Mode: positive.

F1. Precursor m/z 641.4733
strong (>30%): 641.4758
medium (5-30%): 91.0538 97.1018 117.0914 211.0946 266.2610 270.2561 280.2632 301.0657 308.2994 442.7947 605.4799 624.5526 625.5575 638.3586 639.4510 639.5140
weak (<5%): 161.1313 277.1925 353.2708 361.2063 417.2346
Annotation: Best ion formula, uncertain: C38H66NaO6+. This ion alone may not settle the call. RT = 553 s

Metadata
Study organism: Homo sapiens
Instrument: maXis
Preparation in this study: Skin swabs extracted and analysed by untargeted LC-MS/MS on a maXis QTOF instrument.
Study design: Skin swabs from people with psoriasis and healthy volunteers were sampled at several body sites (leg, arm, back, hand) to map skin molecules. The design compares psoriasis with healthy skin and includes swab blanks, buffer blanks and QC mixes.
Dataset: Skin psoriasis molecular cartography study - full data - Subject 1-22
